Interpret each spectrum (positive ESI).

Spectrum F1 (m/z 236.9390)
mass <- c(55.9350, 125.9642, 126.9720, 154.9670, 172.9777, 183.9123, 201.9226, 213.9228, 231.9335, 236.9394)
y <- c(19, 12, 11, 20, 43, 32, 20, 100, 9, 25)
Reads as inorganic or metal-containing ion. tR 560 s.

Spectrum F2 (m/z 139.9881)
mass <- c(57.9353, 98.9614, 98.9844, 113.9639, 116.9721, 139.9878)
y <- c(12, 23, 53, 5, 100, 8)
Reads as inorganic or metal-containing ion. tR 574 s.

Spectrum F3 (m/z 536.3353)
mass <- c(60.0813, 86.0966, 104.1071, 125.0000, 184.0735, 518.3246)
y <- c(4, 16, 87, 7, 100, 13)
label <- c("C3H10N+", "C5H12N+", "C5H14NO+", "C2H6O4P+", "C5H15NO4P+", "C26H49NO7P+ (loss of H2O)")
Tentatively the lipid LPC 18:2;O (C26H50NO8P, [M+H]+). tR 561 s.

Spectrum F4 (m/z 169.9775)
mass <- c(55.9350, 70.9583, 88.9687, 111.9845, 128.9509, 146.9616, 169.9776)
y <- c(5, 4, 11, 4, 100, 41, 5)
Reads as inorganic or metal-containing ion. tR 563 s.

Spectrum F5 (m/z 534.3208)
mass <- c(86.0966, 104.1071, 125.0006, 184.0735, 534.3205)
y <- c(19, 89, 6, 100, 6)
label <- c("C5H12N+", "C5H14NO+", "C2H6O4P+", "C5H15NO4P+", "C26H49NO8P+ precursor")
Likely the lipid PC 18:2 (C26H48NO8P, [M+H]+). tR 573 s.

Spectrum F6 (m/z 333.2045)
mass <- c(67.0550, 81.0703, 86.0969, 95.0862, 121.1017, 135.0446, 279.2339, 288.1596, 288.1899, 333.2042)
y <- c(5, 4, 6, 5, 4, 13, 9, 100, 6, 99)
The ion is C18H30NaO4+. This ion alone may not settle the call. tR 587 s.

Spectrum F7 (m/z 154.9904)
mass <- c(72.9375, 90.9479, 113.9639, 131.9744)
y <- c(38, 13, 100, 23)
Reads as inorganic or metal-containing ion. tR 577 s.

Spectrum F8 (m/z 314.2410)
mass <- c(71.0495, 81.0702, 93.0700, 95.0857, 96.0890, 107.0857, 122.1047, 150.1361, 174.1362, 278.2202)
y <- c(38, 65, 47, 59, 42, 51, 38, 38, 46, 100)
The ion is C18H33O4+. What was isolated is the M+1 isotope of that ion. tR 590 s.

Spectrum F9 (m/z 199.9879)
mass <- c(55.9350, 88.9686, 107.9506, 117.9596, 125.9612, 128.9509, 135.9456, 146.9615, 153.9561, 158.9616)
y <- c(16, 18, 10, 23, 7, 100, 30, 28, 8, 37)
Reads as inorganic or metal-containing ion. tR 539 s.

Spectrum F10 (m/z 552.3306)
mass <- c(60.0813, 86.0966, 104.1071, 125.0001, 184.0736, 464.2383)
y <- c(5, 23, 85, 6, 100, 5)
label <- c("C3H10N+", "C5H12N+", "C5H14NO+", "C2H6O4P+", "C5H15NO4P+", NA)
Tentatively the lipid LPC 18:2;O2 (C26H50NO9P, [M+H]+). tR 575 s.

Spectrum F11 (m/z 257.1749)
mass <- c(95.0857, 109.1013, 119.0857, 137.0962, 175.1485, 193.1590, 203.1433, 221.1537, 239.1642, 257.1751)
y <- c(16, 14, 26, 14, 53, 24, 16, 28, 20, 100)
label <- c("C7H11+", "C8H13+", "C9H11+", "C9H13O+", "C13H19+ (loss of CH6O4)", "C13H21O+ (loss of CH2O2 + H2O)", "C14H19O+ (loss of 3 H2O)", "C14H21O2+ (loss of 2 H2O)", "C14H23O3+ (loss of H2O)", "C14H25O4+ precursor")
Tentatively the lipid FA 14:2;O2 (C14H24O4, [M+H]+). tR 550 s.

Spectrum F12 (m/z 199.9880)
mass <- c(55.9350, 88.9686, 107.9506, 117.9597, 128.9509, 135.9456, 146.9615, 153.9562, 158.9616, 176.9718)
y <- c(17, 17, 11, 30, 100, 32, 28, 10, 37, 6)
Reads as inorganic or metal-containing ion. tR 570 s.

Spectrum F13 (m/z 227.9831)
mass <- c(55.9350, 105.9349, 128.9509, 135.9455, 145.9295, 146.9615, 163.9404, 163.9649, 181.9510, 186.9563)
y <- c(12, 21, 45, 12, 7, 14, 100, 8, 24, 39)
Reads as inorganic or metal-containing ion. tR 581 s.

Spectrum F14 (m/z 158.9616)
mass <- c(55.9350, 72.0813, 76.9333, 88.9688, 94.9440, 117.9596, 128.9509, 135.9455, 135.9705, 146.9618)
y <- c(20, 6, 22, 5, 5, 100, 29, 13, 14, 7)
Reads as inorganic or metal-containing ion. tR 575 s.

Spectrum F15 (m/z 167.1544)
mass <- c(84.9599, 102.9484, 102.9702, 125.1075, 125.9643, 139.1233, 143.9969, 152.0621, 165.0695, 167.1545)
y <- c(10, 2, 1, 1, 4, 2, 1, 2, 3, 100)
Tentative composition C10H19N2+. The call may need more than this one scan. tR 562 s.

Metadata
MS platform: Q Exactive
Sample metadata: extract: methanol-water 1:1; method: reverse phase C18, positive ESI, Q Exactive; material: Mayonnaise
Data set: Burger ingredients common human diet
Tags: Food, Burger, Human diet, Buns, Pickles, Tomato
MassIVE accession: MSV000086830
